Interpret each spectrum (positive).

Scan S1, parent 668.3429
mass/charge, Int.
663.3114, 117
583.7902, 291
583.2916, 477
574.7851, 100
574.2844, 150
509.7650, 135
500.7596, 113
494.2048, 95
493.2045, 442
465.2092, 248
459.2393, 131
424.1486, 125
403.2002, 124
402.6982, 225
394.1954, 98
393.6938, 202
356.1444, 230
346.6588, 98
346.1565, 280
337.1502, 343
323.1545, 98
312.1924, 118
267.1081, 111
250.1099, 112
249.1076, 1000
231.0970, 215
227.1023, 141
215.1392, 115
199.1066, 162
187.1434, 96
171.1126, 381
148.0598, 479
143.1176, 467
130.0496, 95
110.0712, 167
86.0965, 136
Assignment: Low-mass fragments fit 86.0965 C5H12N+. RT 219 s.

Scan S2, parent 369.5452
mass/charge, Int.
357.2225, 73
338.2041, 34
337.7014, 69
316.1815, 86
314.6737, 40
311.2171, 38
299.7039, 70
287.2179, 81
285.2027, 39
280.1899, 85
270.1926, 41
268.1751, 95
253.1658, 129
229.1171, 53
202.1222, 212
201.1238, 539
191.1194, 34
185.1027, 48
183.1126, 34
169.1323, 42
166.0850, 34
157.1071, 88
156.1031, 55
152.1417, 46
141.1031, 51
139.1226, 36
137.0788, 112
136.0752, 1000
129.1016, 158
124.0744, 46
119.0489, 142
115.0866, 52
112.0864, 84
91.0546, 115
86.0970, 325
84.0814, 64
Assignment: Low-mass fragments fit 156.1031 C8H14NO2+, 115.0866 C5H11N2O+, 91.0546 C7H7+, 86.0970 C5H12N+, 84.0814 C5H10N+. Commonly read as 86.0970 (leucine or isoleucine immonium), though other structures fit. RT 220 s.

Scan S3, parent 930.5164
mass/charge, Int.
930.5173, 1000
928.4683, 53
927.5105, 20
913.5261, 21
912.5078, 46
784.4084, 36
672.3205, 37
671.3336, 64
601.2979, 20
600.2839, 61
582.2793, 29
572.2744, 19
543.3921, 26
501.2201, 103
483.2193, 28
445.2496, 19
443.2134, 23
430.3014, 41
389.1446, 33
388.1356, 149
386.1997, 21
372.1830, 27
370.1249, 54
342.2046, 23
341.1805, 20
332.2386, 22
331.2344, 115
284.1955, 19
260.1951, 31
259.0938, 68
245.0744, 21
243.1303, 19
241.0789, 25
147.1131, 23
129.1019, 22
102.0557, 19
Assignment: Losses from the precursor: H2O to 912.5078. Low-mass fragments fit 102.0557 C4H8NO2+. RT 217 s.

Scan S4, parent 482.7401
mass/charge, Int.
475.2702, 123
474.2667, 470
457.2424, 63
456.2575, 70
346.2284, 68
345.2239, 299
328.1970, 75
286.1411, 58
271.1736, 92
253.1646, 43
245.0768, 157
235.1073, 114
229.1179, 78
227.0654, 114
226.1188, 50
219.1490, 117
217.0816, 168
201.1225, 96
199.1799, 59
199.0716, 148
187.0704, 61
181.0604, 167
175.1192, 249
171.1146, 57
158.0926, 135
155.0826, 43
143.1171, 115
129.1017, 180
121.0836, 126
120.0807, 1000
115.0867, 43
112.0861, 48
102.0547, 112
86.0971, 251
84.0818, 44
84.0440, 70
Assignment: Low-mass fragments fit 102.0547 C4H8NO2+, 86.0971 C5H12N+. Commonly read as 86.0971 (leucine or isoleucine immonium), though other structures fit. RT 221 s.

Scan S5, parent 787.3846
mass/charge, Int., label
787.3846, 90, precursor
785.8608, 51, 
784.3643, 50, 
684.3523, 50, C36H50N3O10+
683.3494, 84, 
682.3391, 112, 
655.3399, 43, 
570.2601, 76, 
569.2567, 256, 
557.3329, 50, 
551.2452, 73, 
521.2405, 43, 
498.2208, 47, 
456.1757, 79, 
454.2336, 46, 
446.2491, 56, 
445.2492, 206, 
444.2459, 1000, 
443.2159, 64, 
410.1650, 65, 
407.2013, 51, 
344.1453, 302, 
341.1423, 81, 
340.2053, 75, 
339.2027, 286, 
311.2082, 229, 
270.1439, 48, C12H20N3O4+
231.0596, 73, 
227.1206, 92, 
226.1183, 520, C10H16N3O3+
201.1235, 64, C9H17N2O3+
198.1224, 60, 
172.1068, 63, 
155.0809, 137, C7H11N2O2+
129.1021, 47, 
86.0965, 125, C5H12N+
Assignment: Best ion formula, uncertain: C38H55N6O12+. This ion alone may not settle the call. Estimated probability 0.57. RT 219 s.

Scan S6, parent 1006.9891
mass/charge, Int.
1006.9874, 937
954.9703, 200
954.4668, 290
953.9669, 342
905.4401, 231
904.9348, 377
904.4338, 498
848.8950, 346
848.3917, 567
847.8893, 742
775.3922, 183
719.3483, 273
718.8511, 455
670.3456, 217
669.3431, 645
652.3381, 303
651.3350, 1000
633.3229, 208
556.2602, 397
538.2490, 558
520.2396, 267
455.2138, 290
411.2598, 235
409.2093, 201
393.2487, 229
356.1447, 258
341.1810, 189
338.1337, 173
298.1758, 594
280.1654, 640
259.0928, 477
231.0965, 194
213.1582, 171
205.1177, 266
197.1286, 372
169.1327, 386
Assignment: Unassigned. RT 224 s.

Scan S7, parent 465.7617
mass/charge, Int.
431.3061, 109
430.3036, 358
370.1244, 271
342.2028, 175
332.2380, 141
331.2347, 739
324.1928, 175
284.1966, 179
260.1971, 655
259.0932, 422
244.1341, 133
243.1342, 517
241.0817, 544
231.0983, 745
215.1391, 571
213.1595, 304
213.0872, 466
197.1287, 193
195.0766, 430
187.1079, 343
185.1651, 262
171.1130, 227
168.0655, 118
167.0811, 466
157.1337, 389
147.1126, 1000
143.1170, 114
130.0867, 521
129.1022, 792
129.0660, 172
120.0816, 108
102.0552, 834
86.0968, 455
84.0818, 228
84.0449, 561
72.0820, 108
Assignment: Low-mass fragments fit 102.0552 C4H8NO2+, 86.0968 C5H12N+, 84.0818 C5H10N+, 84.0449 C4H6NO+, 72.0820 C4H10N+. Commonly read as 86.0968 (leucine or isoleucine immonium), 84.0818 (lysine or pipecolate immonium), 84.0449 (glutamate or glutamine fragment), though other structures fit. RT 216 s.

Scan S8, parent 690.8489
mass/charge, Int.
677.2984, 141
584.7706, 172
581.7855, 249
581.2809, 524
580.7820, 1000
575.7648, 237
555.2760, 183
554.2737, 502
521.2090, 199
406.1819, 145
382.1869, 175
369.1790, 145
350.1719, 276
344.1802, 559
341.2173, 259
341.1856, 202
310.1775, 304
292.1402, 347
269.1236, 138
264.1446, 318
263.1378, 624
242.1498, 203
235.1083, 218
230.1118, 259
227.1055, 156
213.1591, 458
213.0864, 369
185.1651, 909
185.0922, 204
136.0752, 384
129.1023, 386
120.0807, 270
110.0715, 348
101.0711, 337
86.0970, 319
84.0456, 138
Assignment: Low-mass fragments fit 101.0711 C4H9N2O+, 86.0970 C5H12N+, 84.0456 C4H6NO+. Commonly read as 86.0970 (leucine or isoleucine immonium), though other structures fit. RT 220 s.

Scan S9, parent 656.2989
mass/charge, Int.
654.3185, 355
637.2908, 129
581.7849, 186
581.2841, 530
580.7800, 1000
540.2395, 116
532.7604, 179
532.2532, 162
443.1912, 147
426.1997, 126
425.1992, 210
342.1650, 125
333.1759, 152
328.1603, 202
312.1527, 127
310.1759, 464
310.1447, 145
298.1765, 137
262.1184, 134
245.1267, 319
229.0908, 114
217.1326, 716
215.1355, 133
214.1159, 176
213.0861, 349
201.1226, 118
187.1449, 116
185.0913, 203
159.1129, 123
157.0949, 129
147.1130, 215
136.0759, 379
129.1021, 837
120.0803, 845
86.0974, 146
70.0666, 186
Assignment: Low-mass fragments fit 86.0974 C5H12N+, 70.0666 C4H8N+. Commonly read as 70.0666 (proline immonium), though other structures fit. RT 224 s.

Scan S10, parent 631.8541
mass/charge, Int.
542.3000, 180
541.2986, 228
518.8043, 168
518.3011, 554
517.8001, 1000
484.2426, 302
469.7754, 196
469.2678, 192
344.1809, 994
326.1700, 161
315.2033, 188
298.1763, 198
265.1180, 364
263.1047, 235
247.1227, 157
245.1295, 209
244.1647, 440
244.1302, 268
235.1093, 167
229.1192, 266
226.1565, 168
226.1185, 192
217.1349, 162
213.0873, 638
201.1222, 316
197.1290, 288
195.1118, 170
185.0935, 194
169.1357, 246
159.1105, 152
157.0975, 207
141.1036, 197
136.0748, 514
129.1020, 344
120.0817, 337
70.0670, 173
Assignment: Low-mass fragments fit 141.1036 C7H13N2O+. RT 219 s.

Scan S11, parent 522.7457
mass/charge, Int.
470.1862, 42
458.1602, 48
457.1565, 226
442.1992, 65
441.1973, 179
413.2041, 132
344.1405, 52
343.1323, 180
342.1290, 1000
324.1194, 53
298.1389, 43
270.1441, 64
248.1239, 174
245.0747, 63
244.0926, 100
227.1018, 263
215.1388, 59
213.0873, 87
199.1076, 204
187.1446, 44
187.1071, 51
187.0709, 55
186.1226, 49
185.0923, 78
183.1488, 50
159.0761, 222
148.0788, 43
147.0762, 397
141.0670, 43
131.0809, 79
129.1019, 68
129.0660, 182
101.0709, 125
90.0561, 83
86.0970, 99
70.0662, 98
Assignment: Low-mass fragments fit 101.0709 C4H9N2O+, 90.0561 C3H8NO2+, 86.0970 C5H12N+, 70.0662 C4H8N+. RT 223 s.

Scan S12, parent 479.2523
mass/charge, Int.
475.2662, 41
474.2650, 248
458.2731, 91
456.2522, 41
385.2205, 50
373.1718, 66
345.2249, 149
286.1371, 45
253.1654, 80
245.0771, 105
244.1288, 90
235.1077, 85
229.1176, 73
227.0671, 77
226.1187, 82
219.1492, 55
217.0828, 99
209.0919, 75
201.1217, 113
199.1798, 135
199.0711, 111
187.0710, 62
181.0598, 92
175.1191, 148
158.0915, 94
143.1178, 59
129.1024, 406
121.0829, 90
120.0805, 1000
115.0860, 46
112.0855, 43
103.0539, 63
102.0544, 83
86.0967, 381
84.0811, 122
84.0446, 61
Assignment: Low-mass fragments fit 102.0544 C4H8NO2+, 86.0967 C5H12N+, 84.0811 C5H10N+, 84.0446 C4H6NO+. Commonly read as 86.0967 (leucine or isoleucine immonium), though other structures fit. RT 221 s.

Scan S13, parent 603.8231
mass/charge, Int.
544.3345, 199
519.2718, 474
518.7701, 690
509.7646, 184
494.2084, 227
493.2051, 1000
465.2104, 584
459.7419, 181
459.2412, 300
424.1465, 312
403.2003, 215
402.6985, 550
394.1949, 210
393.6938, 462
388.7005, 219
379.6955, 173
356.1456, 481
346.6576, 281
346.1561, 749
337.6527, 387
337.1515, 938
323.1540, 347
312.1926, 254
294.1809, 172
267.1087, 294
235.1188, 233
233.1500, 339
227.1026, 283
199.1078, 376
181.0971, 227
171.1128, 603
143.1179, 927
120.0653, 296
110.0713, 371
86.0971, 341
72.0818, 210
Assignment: Low-mass fragments fit 86.0971 C5H12N+, 72.0818 C4H10N+. Commonly read as 86.0971 (leucine or isoleucine immonium), though other structures fit. RT 218 s.

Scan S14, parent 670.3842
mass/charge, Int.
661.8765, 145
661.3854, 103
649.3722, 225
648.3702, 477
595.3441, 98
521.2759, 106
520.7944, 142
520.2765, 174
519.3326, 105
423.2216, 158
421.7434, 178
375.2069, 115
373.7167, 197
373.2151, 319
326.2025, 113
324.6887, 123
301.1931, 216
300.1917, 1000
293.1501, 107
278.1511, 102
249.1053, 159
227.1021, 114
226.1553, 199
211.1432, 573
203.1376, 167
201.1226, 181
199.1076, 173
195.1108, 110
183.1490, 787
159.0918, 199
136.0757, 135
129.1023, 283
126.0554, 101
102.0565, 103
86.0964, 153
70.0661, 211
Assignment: Low-mass fragments fit 102.0565 C4H8NO2+, 86.0964 C5H12N+, 70.0661 C4H8N+. Commonly read as 86.0964 (leucine or isoleucine immonium), 70.0661 (proline immonium), though other structures fit. RT 222 s.

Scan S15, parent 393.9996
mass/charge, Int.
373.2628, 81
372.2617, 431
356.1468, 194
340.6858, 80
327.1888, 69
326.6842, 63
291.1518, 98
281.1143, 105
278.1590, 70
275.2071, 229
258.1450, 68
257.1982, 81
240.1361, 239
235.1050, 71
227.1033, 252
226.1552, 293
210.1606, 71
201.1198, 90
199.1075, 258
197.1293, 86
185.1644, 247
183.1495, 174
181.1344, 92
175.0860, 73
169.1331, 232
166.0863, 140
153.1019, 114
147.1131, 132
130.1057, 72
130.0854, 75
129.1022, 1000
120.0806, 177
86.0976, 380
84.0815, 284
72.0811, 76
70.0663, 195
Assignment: Low-mass fragments fit 86.0976 C5H12N+, 84.0815 C5H10N+, 72.0811 C4H10N+, 70.0663 C4H8N+. Commonly read as 86.0976 (leucine or isoleucine immonium), 84.0815 (lysine or pipecolate immonium), 70.0663 (proline immonium), though other structures fit. RT 216 s.

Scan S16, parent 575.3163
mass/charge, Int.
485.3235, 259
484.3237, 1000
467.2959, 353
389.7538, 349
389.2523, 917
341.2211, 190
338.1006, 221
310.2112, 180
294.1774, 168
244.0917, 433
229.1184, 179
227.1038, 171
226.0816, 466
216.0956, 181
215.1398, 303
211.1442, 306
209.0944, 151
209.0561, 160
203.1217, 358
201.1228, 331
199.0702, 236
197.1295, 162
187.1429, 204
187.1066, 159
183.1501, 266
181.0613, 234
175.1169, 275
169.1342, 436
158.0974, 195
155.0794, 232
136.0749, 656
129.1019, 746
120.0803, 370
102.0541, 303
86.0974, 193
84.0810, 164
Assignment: Low-mass fragments fit 158.0974 C11H12N+, 102.0541 C4H8NO2+, 86.0974 C5H12N+, 84.0810 C5H10N+. Commonly read as 86.0974 (leucine or isoleucine immonium), 84.0810 (lysine or pipecolate immonium), though other structures fit. RT 222 s.

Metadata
Source given for the study: food metagenome
Mass spectrometer: maXis
This injection: extract: ethanol; method: C18 reversed-phase UHPLC, maXis Impact, positive mode; material: beef
Dataset: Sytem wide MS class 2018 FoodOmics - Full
